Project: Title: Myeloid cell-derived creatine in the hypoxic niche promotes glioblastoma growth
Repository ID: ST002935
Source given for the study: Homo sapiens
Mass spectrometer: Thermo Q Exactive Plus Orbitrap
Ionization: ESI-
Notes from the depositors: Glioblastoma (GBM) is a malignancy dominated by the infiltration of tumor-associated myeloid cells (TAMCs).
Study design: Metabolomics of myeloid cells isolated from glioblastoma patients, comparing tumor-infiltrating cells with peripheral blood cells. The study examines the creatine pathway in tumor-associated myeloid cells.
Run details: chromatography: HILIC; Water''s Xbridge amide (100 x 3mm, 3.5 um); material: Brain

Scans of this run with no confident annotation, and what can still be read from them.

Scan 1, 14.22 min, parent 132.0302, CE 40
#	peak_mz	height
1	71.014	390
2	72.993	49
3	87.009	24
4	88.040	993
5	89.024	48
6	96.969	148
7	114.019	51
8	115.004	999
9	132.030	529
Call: Best ion formula, uncertain: C4H6NO4-. This spectrum alone may not be enough to confirm it. (p = 0.77).
Fragment ions: 71.014 C3H3O2-; 72.993 C2HO3-; 88.040 C3H6NO2-; 89.024 C3H5O3-; 114.019 C4H4NO3-; 115.004 C4H3O4-; 132.030 precursor

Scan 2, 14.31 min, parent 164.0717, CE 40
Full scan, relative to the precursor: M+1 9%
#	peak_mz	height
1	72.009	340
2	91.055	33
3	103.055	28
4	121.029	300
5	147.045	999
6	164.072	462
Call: [M-H]- of C9H11NO2; best candidate, uncertain: Phenylalanine, NC(Cc1ccccc1)C(=O)O. (p = 0.54).
Ranked candidates for C9H11NO2 [M-H]-: Phenylalanine, NC(Cc1ccccc1)C(=O)O (54%); none of these (46%)
Fragment ions: 72.009 C2H2NO2-; 121.029 C7H5O2-; 147.045 C9H7O2-; 164.072 precursor

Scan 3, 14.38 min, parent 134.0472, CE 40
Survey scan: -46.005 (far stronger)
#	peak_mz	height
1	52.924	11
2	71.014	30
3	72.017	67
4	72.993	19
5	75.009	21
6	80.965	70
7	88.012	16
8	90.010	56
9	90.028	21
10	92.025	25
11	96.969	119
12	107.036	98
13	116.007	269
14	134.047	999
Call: The ion is C5H4N5-.

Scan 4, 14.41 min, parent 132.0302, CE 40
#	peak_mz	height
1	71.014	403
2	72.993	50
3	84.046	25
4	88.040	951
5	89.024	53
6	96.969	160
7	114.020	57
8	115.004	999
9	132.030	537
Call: Best ion formula, uncertain: C4H6NO4-. This spectrum alone may not be enough to confirm it. (p = 0.77).
Fragment ions: 71.014 C3H3O2-; 72.993 C2HO3-; 88.040 C3H6NO2-; 89.024 C3H5O3-; 114.020 C4H4NO3-; 115.004 C4H3O4-; 132.030 precursor

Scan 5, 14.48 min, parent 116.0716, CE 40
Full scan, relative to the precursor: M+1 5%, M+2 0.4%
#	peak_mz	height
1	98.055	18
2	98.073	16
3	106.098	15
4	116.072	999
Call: The ion is C5H10NO2-.

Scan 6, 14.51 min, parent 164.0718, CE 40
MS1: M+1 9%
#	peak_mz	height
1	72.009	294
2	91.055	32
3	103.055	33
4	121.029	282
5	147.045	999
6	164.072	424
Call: [M-H]- of C9H11NO2; best candidate, uncertain: Phenylalanine, NC(Cc1ccccc1)C(=O)O. (p = 0.54).
Ranked candidates for C9H11NO2 [M-H]-: Phenylalanine, NC(Cc1ccccc1)C(=O)O (54%); none of these (46%)
Fragment ions: 72.009 C2H2NO2-; 121.029 C7H5O2-; 147.045 C9H7O2-; 164.072 precursor

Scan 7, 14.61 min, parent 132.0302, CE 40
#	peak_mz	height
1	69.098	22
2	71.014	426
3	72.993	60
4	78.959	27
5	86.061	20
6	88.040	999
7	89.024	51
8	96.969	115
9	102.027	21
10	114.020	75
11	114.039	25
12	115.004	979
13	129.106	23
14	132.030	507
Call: Best ion formula, uncertain: C4H6NO4-. This spectrum alone may not be enough to confirm it. (p = 0.77).
Fragment ions: 71.014 C3H3O2-; 72.993 C2HO3-; 88.040 C3H6NO2-; 89.024 C3H5O3-; 114.020 C4H4NO3-; 115.004 C4H3O4-; 132.030 precursor

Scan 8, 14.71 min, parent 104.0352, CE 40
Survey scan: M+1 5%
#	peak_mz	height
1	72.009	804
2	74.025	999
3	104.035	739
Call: Likely SERINE, NC(CO)C(=O)O or a close isomer (C3H7NO3, [M-H]-). (p = 0.70).
Ranked candidates for C3H7NO3 [M-H]-: SERINE, NC(CO)C(=O)O (40%); 2,3-dihydroxypropanamide, NC(=O)C(O)CO (5%); none of these (55%)
Fragment ions: 72.009 C2H2NO2-; 74.025 C2H4NO2-; 104.035 precursor

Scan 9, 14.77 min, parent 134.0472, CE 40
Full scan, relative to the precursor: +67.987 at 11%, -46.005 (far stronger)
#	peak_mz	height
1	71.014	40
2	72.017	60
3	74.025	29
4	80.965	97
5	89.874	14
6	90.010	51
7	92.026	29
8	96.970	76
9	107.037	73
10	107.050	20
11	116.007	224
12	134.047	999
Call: The ion is C5H4N5-.

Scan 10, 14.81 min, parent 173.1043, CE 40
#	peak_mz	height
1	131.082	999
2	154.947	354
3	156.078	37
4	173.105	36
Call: Likely Arginine, NC(N)=NCCCC(N)C(=O)O (C6H14N4O2, [M-H]-). (p = 0.90) The spectrum may be mixed.
Ranked candidates for C6H14N4O2 [M-H]-: Arginine, NC(N)=NCCCC(N)C(=O)O (90%); none of these (10%)
Fragment ions: 131.082 C5H11N2O2-; 173.105 precursor

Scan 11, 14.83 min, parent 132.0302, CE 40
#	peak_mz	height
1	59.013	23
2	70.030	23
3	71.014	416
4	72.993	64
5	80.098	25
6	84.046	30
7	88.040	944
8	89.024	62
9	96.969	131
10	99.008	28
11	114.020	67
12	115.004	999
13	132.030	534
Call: The ion is C4H6NO4-. A better scan would help confirm this. (p = 0.98).
Fragment ions: 71.014 C3H3O2-; 72.993 C2HO3-; 88.040 C3H6NO2-; 89.024 C3H5O3-; 114.020 C4H4NO3-; 115.004 C4H3O4-; 132.030 precursor

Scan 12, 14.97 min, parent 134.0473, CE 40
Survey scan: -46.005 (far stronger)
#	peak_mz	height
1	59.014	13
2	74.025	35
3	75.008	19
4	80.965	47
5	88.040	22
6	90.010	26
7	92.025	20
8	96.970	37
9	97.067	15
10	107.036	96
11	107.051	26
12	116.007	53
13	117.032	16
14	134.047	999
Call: The ion is C5H4N5-.

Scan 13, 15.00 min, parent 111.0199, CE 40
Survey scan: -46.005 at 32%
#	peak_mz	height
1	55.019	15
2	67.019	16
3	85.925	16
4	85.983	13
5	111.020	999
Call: The ion is C4H3N2O2-.

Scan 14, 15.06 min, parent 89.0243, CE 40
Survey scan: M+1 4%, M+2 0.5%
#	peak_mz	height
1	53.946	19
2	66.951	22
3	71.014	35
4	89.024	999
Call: Likely formula C3H6O3 ([M-H]-, ion C3H5O3-).

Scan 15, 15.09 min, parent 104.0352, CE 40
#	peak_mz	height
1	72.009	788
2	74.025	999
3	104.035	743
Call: Tentatively SERINE, NC(CO)C(=O)O or a related isomer (C3H7NO3, [M-H]-). (p = 0.62).
Ranked candidates for C3H7NO3 [M-H]-: SERINE, NC(CO)C(=O)O (44%); none of these (56%)
Fragment ions: 72.009 C2H2NO2-; 74.025 C2H4NO2-; 104.035 precursor

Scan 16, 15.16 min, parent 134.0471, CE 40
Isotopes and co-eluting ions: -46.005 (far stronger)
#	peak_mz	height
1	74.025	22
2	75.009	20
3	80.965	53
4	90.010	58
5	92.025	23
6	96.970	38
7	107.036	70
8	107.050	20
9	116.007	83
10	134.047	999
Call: The ion is C5H4N5-.

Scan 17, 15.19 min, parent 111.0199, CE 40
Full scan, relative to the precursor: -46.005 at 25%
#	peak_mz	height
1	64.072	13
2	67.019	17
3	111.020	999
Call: The ion is C4H3N2O2-. A better scan would help confirm this.

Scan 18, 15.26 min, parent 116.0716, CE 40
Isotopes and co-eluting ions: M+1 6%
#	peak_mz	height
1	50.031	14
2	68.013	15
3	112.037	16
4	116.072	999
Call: Best ion formula, uncertain: C5H10NO2-.

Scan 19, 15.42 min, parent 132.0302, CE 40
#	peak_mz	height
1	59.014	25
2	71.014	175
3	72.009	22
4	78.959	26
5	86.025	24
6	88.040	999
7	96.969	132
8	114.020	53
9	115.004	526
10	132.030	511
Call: The ion is C4H6NO4-. A better scan would help confirm this. (p = 0.98).
Fragment ions: 71.014 C3H3O2-; 88.040 C3H6NO2-; 114.020 C4H4NO3-; 115.004 C4H3O4-; 132.030 precursor

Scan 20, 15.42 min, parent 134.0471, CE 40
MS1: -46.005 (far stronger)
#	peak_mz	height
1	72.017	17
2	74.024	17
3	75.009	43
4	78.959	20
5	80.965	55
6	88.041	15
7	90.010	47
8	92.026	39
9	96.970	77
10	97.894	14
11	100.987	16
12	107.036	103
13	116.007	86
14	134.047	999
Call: The ion is C5H4N5-.

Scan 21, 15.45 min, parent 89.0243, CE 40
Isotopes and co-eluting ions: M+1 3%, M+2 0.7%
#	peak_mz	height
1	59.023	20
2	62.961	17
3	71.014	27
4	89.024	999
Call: Likely formula C3H6O3 ([M-H]-, ion C3H5O3-).

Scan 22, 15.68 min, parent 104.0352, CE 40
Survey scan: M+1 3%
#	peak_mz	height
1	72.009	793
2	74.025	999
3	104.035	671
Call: Tentatively SERINE, NC(CO)C(=O)O or a related isomer (C3H7NO3, [M-H]-). Likely class: Carboxylic acids and derivatives. (p = 0.52).
Ranked candidates for C3H7NO3 [M-H]-: SERINE, NC(CO)C(=O)O (48%); 2,3-dihydroxypropanamide, NC(=O)C(O)CO (10%); none of these (42%)
Fragment ions: 72.009 C2H2NO2-; 74.025 C2H4NO2-; 104.035 precursor

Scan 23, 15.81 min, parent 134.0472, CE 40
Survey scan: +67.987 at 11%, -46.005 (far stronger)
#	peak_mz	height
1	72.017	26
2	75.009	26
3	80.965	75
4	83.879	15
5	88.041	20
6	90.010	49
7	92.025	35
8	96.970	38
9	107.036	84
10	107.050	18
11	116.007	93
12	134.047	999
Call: The ion is C5H4N5-.

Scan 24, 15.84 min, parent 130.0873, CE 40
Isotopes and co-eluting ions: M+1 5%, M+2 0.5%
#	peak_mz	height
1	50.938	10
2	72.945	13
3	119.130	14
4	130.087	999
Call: The ion is C6H12NO2-.

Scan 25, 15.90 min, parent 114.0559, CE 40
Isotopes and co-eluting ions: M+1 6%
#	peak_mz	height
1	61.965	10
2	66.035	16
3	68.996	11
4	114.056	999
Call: Likely formula C5H9NO2 ([M-H]-, ion C5H8NO2-).

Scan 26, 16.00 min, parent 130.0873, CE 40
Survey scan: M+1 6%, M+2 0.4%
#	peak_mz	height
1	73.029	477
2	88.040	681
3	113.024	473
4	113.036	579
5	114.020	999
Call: The ion is C6H12NO2-. Some main peaks are unassigned, so the spectrum may be mixed.

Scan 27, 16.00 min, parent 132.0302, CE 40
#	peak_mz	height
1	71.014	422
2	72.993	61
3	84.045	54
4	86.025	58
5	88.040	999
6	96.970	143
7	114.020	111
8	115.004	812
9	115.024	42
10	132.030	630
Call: Best ion formula, uncertain: C4H6NO4-. This spectrum alone may not be enough to confirm it. (p = 0.77).
Fragment ions: 71.014 C3H3O2-; 72.993 C2HO3-; 86.025 C3H4NO2-; 88.040 C3H6NO2-; 114.020 C4H4NO3-; 115.004 C4H3O4-; 132.030 precursor

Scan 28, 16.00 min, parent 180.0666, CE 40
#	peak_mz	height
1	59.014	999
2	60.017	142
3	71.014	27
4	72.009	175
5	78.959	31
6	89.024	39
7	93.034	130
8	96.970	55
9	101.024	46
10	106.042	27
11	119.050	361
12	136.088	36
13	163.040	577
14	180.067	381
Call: Mass differences fit NH3 to 163.040. By mass alone: 93.034 C6H5O-, 72.009 C2H2NO2-, 59.014 C2H3O2-. No confident formula. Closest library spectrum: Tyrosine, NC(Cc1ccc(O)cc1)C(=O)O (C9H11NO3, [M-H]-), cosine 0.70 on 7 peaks; too weak to name it. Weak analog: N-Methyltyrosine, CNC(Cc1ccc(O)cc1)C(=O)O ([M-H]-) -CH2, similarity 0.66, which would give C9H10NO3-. The spectrum may be mixed.

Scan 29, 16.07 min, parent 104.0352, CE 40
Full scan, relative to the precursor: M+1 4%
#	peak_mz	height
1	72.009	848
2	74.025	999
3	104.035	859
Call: Tentatively SERINE, NC(CO)C(=O)O or a related isomer (C3H7NO3, [M-H]-). Likely class: Carboxylic acids and derivatives. (p = 0.62).
Ranked candidates for C3H7NO3 [M-H]-: SERINE, NC(CO)C(=O)O (44%); none of these (56%)
Fragment ions: 72.009 C2H2NO2-; 74.025 C2H4NO2-; 104.035 precursor
